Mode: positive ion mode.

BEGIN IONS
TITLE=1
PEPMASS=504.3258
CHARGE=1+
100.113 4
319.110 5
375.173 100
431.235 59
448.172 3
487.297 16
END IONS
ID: Best ion formula, uncertain: C29H47NO4P+. RT 13.3 min.
Possible structures for C29H43O4P [M+NH4]+ (probability): CC(C)(C)c1cc2c(c(C(C)(C)C)c1)OP(=O)(O)Oc1c(cc(C(C)(C)C)cc1C(C)(C)C)C2 (0.29); none of these (0.71)
Fragment ions: m/z 319.110 C17H20O4P+; m/z 375.173 C21H28O4P+; m/z 431.235 C25H36O4P+; m/z 487.297 C29H44O4P+

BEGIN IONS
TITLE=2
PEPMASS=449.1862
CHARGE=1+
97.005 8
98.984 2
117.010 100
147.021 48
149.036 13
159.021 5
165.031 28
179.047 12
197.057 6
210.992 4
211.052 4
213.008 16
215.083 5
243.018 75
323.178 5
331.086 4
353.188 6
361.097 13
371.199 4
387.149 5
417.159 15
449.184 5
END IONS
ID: Best ion formula, uncertain: C20H35O7P2+. RT 13.4 min.
Fragment ions: m/z 97.005 CH6O3P+; m/z 147.021 C5H8O3P+; m/z 149.036 C5H10O3P+; m/z 159.021 C6H8O3P+; m/z 165.031 C5H10O4P+; m/z 179.047 C6H12O4P+; m/z 210.992 C5H9O5P2+; m/z 211.052 C10H12O3P+; m/z 213.008 C5H11O5P2+; m/z 215.083 C10H16O3P+; m/z 243.018 C6H13O6P2+; m/z 323.178 C18H28O3P+; m/z 353.188 C19H30O4P+; m/z 361.097 C15H23O6P2+; m/z 387.149 C18H29O5P2+; m/z 417.159 C19H31O6P2+; m/z 449.184 C20H35O7P2+ precursor

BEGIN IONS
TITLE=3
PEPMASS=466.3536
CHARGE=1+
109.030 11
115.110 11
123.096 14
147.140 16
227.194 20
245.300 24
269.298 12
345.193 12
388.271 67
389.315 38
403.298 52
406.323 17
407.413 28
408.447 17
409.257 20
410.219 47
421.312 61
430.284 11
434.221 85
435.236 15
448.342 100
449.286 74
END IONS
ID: Best ion formula, uncertain: C27H48NO5+. RT 13.6 min.

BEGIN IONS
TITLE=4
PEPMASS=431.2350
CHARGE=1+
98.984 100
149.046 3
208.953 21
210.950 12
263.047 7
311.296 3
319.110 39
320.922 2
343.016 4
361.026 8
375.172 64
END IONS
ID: Formula candidates: C25H36O4P+ 0.26. Precursor loses C4H8 to 375.172. RT 13.7 min.

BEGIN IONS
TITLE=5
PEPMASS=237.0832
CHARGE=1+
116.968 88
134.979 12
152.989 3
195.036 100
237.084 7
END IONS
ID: Reads as calcium adduct ion (CaC8H21O3S+). RT 13.8 min.

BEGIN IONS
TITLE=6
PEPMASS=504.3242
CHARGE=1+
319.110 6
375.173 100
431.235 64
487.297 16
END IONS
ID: Best ion formula, uncertain: C29H47NO4P+. RT 14.3 min.
Possible structures for C29H43O4P [M+NH4]+ (probability): CC(C)(C)c1cc2c(c(C(C)(C)C)c1)OP(=O)(O)Oc1c(cc(C(C)(C)C)cc1C(C)(C)C)C2 (0.29); none of these (0.71)
Fragment ions: m/z 319.110 C17H20O4P+; m/z 375.173 C21H28O4P+; m/z 431.235 C25H36O4P+; m/z 487.297 C29H44O4P+

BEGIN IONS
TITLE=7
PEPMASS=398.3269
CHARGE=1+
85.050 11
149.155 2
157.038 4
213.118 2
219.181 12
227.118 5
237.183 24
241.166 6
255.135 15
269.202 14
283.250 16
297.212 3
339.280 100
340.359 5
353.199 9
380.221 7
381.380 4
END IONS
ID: The ion is C23H44NO4+. A better scan would help confirm this. RT 14.4 min.

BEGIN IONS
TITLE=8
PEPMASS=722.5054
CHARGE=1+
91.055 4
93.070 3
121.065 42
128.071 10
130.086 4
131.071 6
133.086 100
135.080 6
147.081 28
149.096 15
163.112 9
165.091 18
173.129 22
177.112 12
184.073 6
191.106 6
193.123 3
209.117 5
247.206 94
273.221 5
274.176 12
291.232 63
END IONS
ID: [M+NH4]+ of C37H68O12; a weak lead is CCCCCCCCCc1ccc(OCCOCCOCCOCCOCCOCCOCCOCCOCCOCCOCCO)cc1 or something close to it. Class: Phenol ethers. RT 14.5 min.
Possible structures for C37H68O12 [M+NH4]+ (probability): CCCCCCCCCc1ccc(OCCOCCOCCOCCOCCOCCOCCOCCOCCOCCOCCO)cc1 (0.22); CCCCCCC(C)(C)c1ccc(OCCOCCOCCOCCOCCOCCOCCOCCOCCOCCOCCO)cc1 (0.05); CCC(C)CCC(CC)c1ccc(OCCOCCOCCOCCOCCOCCOCCOCCOCCOCCOCCO)cc1 (0.05); CCCCCC(C)(CC)c1ccc(OCCOCCOCCOCCOCCOCCOCCOCCOCCOCCOCCO)cc1 (0.04); none of these (0.64)
Fragment ions: m/z 121.065 C8H9O+; m/z 131.071 C6H11O3+; m/z 133.086 C6H13O3+; m/z 135.080 C9H11O+; m/z 147.081 C10H11O+; m/z 149.096 C10H13O+; m/z 163.112 C11H15O+; m/z 165.091 C10H13O2+; m/z 177.112 C8H17O4+; m/z 191.106 C12H15O2+; m/z 209.117 C12H17O3+; m/z 247.206 C17H27O+; m/z 273.221 C19H29O+; m/z 291.232 C19H31O2+

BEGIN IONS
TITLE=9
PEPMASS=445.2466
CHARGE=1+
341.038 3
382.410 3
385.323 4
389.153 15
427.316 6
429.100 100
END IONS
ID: Likely siloxane background ion. A better scan would help confirm this. RT 14.5 min.

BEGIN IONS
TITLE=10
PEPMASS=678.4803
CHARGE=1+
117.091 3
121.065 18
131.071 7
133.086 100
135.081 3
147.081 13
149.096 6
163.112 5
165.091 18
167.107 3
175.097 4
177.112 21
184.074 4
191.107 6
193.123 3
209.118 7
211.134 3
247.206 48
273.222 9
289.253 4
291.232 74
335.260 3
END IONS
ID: [M+NH4]+ of C35H64O11; a weak lead is CCCCCCCCCc1ccc(OCCOCCOCCOCCOCCOCCOCCOCCOCCOCCO)cc1 or something close to it. RT 14.6 min.
Possible structures for C35H64O11 [M+NH4]+ (probability): CCCCCCCCCc1ccc(OCCOCCOCCOCCOCCOCCOCCOCCOCCOCCO)cc1 (0.18); CC(C)CC(C)CC(C)c1ccc(OCCOCCOCCOCCOCCOCCOCCOCCOCCOCCO)cc1 (0.06); CCC(C)CCC(CC)c1ccc(OCCOCCOCCOCCOCCOCCOCCOCCOCCOCCO)cc1 (0.06); CCCCCCC(C)(C)c1ccc(OCCOCCOCCOCCOCCOCCOCCOCCOCCOCCO)cc1 (0.04); CC(C)CCCCCCc1ccc(OCCOCCOCCOCCOCCOCCOCCOCCOCCOCCO)cc1 (0.03); none of these (0.63)
Fragment ions: m/z 121.065 C8H9O+; m/z 131.071 C6H11O3+; m/z 133.086 C6H13O3+; m/z 147.081 C10H11O+; m/z 149.096 C10H13O+; m/z 163.112 C11H15O+; m/z 165.091 C10H13O2+; m/z 177.112 C8H17O4+; m/z 191.107 C12H15O2+; m/z 209.118 C12H17O3+; m/z 247.206 C17H27O+; m/z 273.222 C19H29O+; m/z 291.232 C19H31O2+

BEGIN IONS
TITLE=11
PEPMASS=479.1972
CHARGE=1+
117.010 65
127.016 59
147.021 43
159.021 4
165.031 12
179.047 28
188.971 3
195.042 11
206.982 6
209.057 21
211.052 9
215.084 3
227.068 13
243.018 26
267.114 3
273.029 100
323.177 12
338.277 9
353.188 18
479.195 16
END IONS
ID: Likely formula C21H36O8P2 ([M+H]+, ion C21H37O8P2+). RT 14.6 min.
Possible structures for C21H36O8P2 [M+H]+ (probability): COP(=O)(OC)OCC1(CO)COP(Oc2ccc(C(C)(C)C)cc2C(C)(C)C)OC1 (in silico) (0.13); none of these (0.87)
Fragment ions: m/z 127.016 C2H8O4P+; m/z 147.021 C5H8O3P+; m/z 165.031 C5H10O4P+; m/z 179.047 C6H12O4P+; m/z 195.042 C6H12O5P+; m/z 206.982 C2H9O7P2+; m/z 209.057 C7H14O5P+; m/z 211.052 C10H12O3P+; m/z 243.018 C6H13O6P2+; m/z 273.029 C7H15O7P2+; m/z 323.177 C18H28O3P+; m/z 353.188 C19H30O4P+; m/z 479.195 C21H37O8P2+ precursor

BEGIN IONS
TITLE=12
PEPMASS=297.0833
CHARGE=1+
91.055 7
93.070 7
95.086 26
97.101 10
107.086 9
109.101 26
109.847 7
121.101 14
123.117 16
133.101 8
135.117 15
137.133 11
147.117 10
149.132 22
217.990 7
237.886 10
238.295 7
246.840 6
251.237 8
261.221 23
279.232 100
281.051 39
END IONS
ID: Likely siloxane background ion. A better scan would help confirm this. RT 14.6 min.

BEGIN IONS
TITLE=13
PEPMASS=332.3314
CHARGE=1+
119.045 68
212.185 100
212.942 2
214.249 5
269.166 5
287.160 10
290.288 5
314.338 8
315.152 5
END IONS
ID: The ion is C23H42N+. A better scan would help confirm this. Much of the strong signal is not assigned to this ion. RT 14.7 min.

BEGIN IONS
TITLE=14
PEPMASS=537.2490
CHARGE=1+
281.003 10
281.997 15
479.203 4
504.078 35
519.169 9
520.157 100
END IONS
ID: Likely siloxane background ion. A better scan would help confirm this. RT 14.8 min.

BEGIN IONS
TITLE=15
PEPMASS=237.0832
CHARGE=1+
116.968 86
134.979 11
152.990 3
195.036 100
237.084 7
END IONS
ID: Reads as calcium adduct ion (CaC8H21O3S+). RT 14.9 min.

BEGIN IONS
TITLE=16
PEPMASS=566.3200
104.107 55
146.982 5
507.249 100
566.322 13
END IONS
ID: Probably LPC 20:4, C28H50NO7P, as [M+Na]+. RT 15.0 min.
Fragment ions: m/z 104.107 C5H14NO+; m/z 146.982 C2H5NaO4P+; m/z 507.249 C25H41NaO7P+; m/z 566.322 C28H50NNaO7P+ precursor

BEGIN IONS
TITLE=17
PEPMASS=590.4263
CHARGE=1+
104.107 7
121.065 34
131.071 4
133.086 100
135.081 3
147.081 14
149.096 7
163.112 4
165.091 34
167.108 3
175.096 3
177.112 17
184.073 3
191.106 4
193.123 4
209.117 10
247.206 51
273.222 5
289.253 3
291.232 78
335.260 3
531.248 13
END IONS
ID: [M+NH4]+ of C31H56O9; a weak lead is CCCCCCCCCc1ccc(OCCOCCOCCOCCOCCOCCOCCOCCO)cc1 or something close to it. Class: Phenol ethers. RT 15.3 min.
Possible structures for C31H56O9 [M+NH4]+ (probability): CCCCCCCCCc1ccc(OCCOCCOCCOCCOCCOCCOCCOCCO)cc1 (0.24); CCCCCCC(C)(C)c1ccc(OCCOCCOCCOCCOCCOCCOCCOCCO)cc1 (0.08); CCCCC(CCCC)c1ccc(OCCOCCOCCOCCOCCOCCOCCOCCO)cc1 (0.04); CCC(C)CCC(CC)c1ccc(OCCOCCOCCOCCOCCOCCOCCOCCO)cc1 (0.04); none of these (0.60)
Fragment ions: m/z 121.065 C8H9O+; m/z 131.071 C6H11O3+; m/z 147.081 C10H11O+; m/z 149.096 C10H13O+; m/z 165.091 C10H13O2+; m/z 209.117 C12H17O3+; m/z 247.206 C17H27O+; m/z 273.222 C19H29O+; m/z 291.232 C19H31O2+

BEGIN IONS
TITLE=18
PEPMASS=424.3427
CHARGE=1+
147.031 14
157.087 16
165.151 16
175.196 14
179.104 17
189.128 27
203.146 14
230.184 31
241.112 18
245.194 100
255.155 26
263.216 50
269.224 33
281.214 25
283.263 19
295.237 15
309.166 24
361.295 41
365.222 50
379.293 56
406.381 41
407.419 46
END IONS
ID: Low-mass fragments fit 157.087 C8H13O3+. RT 15.5 min.

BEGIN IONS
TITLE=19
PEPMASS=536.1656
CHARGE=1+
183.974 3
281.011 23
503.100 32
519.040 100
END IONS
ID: Likely siloxane background ion. A better scan would help confirm this. RT 15.7 min.

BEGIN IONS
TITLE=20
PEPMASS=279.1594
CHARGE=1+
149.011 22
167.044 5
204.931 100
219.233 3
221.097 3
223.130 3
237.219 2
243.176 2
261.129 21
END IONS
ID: The ion is C16H23O4+. A better scan would help confirm this. Much of the strong signal is not assigned to this ion. RT 15.9 min.

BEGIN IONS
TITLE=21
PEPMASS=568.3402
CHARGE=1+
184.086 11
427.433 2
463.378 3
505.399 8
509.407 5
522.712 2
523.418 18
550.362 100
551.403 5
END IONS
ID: Best ion formula, uncertain: C28H52NNaO7P+. Another ion of the same compound would help confirm this. Much of the strong signal is not assigned to this ion. RT 15.9 min.

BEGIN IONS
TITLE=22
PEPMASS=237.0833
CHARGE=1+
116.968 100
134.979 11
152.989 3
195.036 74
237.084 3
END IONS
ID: Reads as calcium adduct ion (CaC8H21O3S+). RT 15.9 min.

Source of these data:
Source: Mus musculus
MS platform: LTQ Orbitrap Velos
Study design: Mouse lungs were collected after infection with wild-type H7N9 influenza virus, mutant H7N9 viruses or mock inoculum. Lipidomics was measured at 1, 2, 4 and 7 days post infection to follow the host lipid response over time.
Sample: time: 1 days; material: lung; method: lipidomics LC-MS/MS positive mode, LTQ Orbitrap Velos
Dataset: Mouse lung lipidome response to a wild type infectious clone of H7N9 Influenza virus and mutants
